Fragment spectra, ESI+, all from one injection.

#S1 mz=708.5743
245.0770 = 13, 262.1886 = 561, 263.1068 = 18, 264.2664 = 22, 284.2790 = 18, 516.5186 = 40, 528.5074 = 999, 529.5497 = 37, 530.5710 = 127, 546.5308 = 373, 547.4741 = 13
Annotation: Tentative composition C42H78NO7+. A better scan would help confirm this. It comes off at 2613 s.

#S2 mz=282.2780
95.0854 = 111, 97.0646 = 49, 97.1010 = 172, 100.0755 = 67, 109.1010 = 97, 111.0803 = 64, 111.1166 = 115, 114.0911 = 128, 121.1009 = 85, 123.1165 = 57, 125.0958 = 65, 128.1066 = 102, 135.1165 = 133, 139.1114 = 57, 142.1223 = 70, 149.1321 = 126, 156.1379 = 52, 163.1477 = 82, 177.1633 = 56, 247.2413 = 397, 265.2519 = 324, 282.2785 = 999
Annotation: Tentatively the lipid FA 18:1 amide (C18H35NO, [M+H]+). Confidence 0.53. It comes off at 2623 s.
Peak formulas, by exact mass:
  95.0854 C7H11+ (C11H25NO lost)
  97.0646 C6H9O+ (C12H27N lost)
  97.1010 C7H13+ (C11H23NO lost)
  100.0755 C5H10NO+ (C13H26 lost)
  109.1010 C8H13+ (C10H23NO lost)
  111.0803 C7H11O+ (C11H25N lost)
  111.1166 C8H15+ (C10H21NO lost)
  114.0911 C6H12NO+ (C12H24 lost)
  121.1009 C9H13+ (C9H23NO lost)
  123.1165 C9H15+ (C9H21NO lost)
  125.0958 C8H13O+ (C10H23N lost)
  128.1066 C7H14NO+ (C11H22 lost)
  135.1165 C10H15+ (C8H21NO lost)
  139.1114 C9H15O+ (C9H21N lost)
  142.1223 C8H16NO+ (C10H20 lost)
  149.1321 C11H17+ (C7H19NO lost)
  156.1379 C9H18NO+ (C9H18 lost)
  247.2413 C18H31+ (H2O + NH3 lost)
  265.2519 C18H33O+ (NH3 lost)
  282.2785 C18H36NO+ (precursor)

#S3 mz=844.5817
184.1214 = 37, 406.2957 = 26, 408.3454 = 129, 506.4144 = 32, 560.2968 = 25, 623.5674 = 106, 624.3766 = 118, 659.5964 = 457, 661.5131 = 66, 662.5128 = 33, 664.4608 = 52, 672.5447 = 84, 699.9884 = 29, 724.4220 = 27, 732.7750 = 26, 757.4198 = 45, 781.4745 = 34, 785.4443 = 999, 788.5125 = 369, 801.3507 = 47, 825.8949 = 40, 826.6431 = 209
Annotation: Tentative composition C49H83NO8P+. A better scan would help confirm this. Much of the strong signal is not assigned to this ion. It comes off at 2626 s.

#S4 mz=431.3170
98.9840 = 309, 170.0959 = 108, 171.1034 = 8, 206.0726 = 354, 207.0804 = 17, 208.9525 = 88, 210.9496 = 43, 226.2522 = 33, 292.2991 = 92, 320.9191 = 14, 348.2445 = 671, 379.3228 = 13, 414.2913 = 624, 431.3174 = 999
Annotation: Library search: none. Ranked ion formulas (unconfirmed): C27H44ClN2+ 0.31. Precursor loses NH3 to 414.2913. By mass alone: 170.0959 C12H12N+. It comes off at 2629 s.

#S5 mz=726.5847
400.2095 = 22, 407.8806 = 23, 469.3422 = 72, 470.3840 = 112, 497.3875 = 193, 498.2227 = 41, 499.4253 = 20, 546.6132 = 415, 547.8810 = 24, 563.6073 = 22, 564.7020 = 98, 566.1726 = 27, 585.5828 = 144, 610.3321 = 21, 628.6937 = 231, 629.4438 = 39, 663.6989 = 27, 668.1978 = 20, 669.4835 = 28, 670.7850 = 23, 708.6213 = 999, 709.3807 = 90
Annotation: Tentative composition C42H80NO8+. A better scan would help confirm this. It comes off at 2632 s.

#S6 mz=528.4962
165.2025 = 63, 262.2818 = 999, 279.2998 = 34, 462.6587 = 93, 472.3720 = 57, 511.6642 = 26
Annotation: Tentative composition C32H66NO4+. A better scan would help confirm this. Much of the strong signal is not assigned to this ion. It comes off at 2637 s.

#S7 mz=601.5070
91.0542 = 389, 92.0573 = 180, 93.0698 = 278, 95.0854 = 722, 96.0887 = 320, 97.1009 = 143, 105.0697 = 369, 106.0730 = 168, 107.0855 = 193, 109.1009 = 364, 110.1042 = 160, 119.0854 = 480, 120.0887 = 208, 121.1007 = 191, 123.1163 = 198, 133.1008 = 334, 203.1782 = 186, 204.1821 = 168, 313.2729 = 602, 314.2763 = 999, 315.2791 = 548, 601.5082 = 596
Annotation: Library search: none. No formula scored well. By mass alone: 133.1008 C10H13+, 123.1163 C9H15+, 121.1007 C9H13+, 119.0854 C9H11+, 109.1009 C8H13+, 107.0855 C8H11+, 105.0697 C8H9+, 97.1009 C7H13+, 95.0854 C7H11+, 93.0698 C7H9+, 91.0542 C7H7+. Possible markers: 91.0542 (benzyl or tropylium). It comes off at 2657 s.

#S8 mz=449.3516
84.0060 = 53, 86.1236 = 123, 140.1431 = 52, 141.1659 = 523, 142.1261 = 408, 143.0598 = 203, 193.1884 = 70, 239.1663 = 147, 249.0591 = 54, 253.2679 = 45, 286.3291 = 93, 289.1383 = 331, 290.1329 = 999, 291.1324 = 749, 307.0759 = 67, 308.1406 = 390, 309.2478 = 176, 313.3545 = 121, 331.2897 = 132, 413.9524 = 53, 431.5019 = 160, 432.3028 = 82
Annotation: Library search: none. No formula scored well. By mass alone: 143.0598 C9H7N2+, 140.1431 C9H18N+. It comes off at 2658 s.

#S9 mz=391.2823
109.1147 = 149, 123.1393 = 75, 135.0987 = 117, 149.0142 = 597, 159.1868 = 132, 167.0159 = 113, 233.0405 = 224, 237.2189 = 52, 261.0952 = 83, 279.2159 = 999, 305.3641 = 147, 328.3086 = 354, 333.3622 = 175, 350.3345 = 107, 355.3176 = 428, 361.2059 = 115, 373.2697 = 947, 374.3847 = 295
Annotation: Tentative composition C24H39O4+. A better scan would help confirm this. Much of the strong signal is not assigned to this ion. It comes off at 2663 s.

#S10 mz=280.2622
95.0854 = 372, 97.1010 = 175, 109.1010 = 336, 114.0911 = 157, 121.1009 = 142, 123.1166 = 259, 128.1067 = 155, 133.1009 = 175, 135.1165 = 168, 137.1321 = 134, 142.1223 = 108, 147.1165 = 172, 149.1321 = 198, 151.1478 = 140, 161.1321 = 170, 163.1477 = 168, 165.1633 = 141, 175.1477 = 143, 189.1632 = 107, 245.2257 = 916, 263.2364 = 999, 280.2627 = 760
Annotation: Ion C18H34NO+, likely [M+H]+ of C18H33NO; structure open. Confidence 0.87. It comes off at 2664 s.
Peak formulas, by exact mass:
  95.0854 C7H11+ (C11H23NO lost)
  97.1010 C7H13+ (C11H21NO lost)
  109.1010 C8H13+ (C10H21NO lost)
  114.0911 C6H12NO+ (C12H22 lost)
  121.1009 C9H13+ (C9H21NO lost)
  123.1166 C9H15+ (C9H19NO lost)
  128.1067 C7H14NO+ (C11H20 lost)
  133.1009 C10H13+ (C8H21NO lost)
  135.1165 C10H15+ (C8H19NO lost)
  137.1321 C10H17+ (C8H17NO lost)
  142.1223 C8H16NO+ (C10H18 lost)
  147.1165 C11H15+ (C7H19NO lost)
  149.1321 C11H17+ (C7H17NO lost)
  151.1478 C11H19+ (C7H15NO lost)
  163.1477 C12H19+ (C6H15NO lost)
  165.1633 C12H21+ (C6H13NO lost)
  245.2257 C18H29+ (H2O + NH3 lost)
  263.2364 C18H31O+ (NH3 lost)
  280.2627 C18H34NO+ (precursor)

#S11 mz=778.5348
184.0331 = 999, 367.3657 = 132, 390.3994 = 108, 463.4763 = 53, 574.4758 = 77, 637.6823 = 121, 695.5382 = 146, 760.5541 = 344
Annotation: Tentative composition C44H77NO8P+. A better scan would help confirm this. It comes off at 2670 s.

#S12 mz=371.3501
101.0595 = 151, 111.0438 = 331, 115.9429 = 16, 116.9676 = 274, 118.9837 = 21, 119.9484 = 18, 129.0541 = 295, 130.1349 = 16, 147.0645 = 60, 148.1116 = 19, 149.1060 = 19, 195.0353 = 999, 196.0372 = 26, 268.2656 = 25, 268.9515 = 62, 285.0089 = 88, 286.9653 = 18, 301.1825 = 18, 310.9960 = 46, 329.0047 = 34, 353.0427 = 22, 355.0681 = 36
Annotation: Tentative composition C23H47O3+. This ion alone may not settle the call. Much of the strong signal is not assigned to this ion. It comes off at 2675 s.

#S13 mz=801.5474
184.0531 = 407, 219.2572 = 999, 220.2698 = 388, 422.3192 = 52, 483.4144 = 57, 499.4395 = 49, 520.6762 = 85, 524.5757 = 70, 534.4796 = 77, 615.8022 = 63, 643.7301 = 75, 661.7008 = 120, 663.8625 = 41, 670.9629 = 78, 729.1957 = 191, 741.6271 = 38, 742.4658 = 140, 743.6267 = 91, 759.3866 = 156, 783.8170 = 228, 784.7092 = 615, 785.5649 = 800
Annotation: Tentative composition C48H73N4O6+. A better scan would help confirm this. Much of the strong signal is not assigned to this ion. It comes off at 2680 s.

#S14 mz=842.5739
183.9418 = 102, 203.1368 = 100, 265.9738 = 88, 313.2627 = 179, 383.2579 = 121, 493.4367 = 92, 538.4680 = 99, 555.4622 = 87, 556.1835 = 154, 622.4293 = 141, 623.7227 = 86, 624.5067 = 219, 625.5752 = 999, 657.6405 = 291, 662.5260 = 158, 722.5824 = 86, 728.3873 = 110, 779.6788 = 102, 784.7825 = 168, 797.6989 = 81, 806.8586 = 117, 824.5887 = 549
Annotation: Tentative composition C50H76N5O6+. This ion alone may not settle the call. It comes off at 2680 s.

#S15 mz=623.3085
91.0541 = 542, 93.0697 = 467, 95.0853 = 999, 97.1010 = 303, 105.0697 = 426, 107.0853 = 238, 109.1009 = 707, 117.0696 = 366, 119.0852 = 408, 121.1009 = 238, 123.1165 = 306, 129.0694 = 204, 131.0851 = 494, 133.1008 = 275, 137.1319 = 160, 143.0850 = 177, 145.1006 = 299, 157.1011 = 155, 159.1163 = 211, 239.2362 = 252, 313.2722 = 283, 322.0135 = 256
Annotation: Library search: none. Ranked ion formulas (unconfirmed): C25H51O17+ 0.41. By mass alone: 159.1163 C12H15+, 157.1011 C12H13+, 145.1006 C11H13+, 143.0850 C11H11+, 137.1319 C10H17+, 133.1008 C10H13+, 131.0851 C10H11+, 129.0694 C10H9+, 123.1165 C9H15+, 121.1009 C9H13+, 119.0852 C9H11+, 117.0696 C9H9+, 109.1009 C8H13+, 107.0853 C8H11+, 105.0697 C8H9+, 97.1010 C7H13+, 95.0853 C7H11+, 93.0697 C7H9+, 91.0541 C7H7+. Possible markers: 91.0541 (benzyl or tropylium). It comes off at 2683 s.

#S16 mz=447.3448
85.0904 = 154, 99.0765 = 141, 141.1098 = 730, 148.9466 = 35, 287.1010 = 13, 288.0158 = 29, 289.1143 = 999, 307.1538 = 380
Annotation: Tentative composition C28H47O4+. Much of the strong signal is not assigned to this ion. It comes off at 2684 s.

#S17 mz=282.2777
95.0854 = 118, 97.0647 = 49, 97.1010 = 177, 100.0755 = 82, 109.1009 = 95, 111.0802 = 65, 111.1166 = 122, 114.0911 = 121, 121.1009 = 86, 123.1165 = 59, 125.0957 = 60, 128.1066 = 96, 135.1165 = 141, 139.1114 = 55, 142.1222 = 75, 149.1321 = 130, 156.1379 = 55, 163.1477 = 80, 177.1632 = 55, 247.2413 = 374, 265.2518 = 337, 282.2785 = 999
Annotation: Tentatively the lipid FA 18:1 amide (C18H35NO, [M+H]+). Confidence 0.53. It comes off at 2685 s.
Peak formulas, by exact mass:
  95.0854 C7H11+ (C11H25NO lost)
  97.0647 C6H9O+ (C12H27N lost)
  97.1010 C7H13+ (C11H23NO lost)
  100.0755 C5H10NO+ (C13H26 lost)
  109.1009 C8H13+ (C10H23NO lost)
  111.0802 C7H11O+ (C11H25N lost)
  111.1166 C8H15+ (C10H21NO lost)
  114.0911 C6H12NO+ (C12H24 lost)
  121.1009 C9H13+ (C9H23NO lost)
  123.1165 C9H15+ (C9H21NO lost)
  125.0957 C8H13O+ (C10H23N lost)
  128.1066 C7H14NO+ (C11H22 lost)
  135.1165 C10H15+ (C8H21NO lost)
  139.1114 C9H15O+ (C9H21N lost)
  142.1222 C8H16NO+ (C10H20 lost)
  149.1321 C11H17+ (C7H19NO lost)
  156.1379 C9H18NO+ (C9H18 lost)
  247.2413 C18H31+ (H2O + NH3 lost)
  265.2518 C18H33O+ (NH3 lost)
  282.2785 C18H36NO+ (precursor)

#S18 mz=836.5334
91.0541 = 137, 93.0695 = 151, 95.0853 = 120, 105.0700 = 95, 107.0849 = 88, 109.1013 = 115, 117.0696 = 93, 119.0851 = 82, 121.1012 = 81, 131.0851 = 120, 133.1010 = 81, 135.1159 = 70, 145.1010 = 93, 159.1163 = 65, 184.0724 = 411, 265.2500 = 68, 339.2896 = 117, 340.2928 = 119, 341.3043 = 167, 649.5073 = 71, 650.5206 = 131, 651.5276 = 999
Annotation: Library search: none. No formula scored well. By mass alone: 159.1163 C12H15+, 145.1010 C11H13+, 135.1159 C10H15+, 133.1010 C10H13+, 131.0851 C10H11+, 121.1012 C9H13+, 119.0851 C9H11+, 117.0696 C9H9+, 109.1013 C8H13+, 107.0849 C8H11+, 105.0700 C8H9+, 95.0853 C7H11+, 93.0695 C7H9+, 91.0541 C7H7+. It comes off at 2685 s.

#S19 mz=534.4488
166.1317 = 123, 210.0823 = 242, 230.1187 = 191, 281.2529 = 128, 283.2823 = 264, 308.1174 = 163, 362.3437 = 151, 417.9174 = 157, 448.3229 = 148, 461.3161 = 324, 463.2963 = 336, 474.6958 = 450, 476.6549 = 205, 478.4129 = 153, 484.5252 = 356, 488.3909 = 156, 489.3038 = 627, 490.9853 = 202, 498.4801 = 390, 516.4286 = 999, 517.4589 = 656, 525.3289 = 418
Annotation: Tentative composition C33H60NO4+. A better scan would help confirm this. Much of the strong signal is not assigned to this ion. It comes off at 2687 s.

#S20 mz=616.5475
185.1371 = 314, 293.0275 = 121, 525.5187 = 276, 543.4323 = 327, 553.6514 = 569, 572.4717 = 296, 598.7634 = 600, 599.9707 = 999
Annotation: Reads as inorganic or metal-containing ion. Confidence 0.65. It comes off at 2689 s.

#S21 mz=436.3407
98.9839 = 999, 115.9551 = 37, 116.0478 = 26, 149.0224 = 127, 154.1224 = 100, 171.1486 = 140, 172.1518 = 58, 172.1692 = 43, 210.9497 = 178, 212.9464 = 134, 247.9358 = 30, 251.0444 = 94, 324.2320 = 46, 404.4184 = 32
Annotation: Tentative composition C26H46NO4+. A better scan would help confirm this. Much of the strong signal is not assigned to this ion. It comes off at 2692 s.

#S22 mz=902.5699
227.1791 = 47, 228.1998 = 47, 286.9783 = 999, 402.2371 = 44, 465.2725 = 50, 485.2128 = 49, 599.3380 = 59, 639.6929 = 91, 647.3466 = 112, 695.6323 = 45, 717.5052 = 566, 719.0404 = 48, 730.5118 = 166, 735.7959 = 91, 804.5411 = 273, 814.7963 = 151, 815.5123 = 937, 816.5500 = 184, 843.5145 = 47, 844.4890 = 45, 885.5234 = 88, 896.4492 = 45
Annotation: Likely the lipid PI 38:5 (C47H81O13P, [M+NH4]+). This ion alone may not settle the call. Confidence 0.88. It comes off at 2699 s.
Peak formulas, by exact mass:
  227.1791 C17H23+
  286.9783 C6H8O11P+
  485.2128 C20H38O11P+

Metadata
Species: Mus musculus
Mass spectrometer: LTQ Orbitrap Velos
Preparation in this study: MPLEx chloroform/methanol extraction of homogenized cortex, lipid phase analysed by reversed-phase LC-MS/MS (C18 HSS T3 150 mm column), positive mode, LTQ Orbitrap Velos.
Time: 4 days
Extract: MPLEx chloroform/methanol, lipid phase
Method: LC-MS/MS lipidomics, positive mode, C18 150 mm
Strain: C57BL/6J
Treatment: wild-type West Nile virus
Material: brain cortex
Project: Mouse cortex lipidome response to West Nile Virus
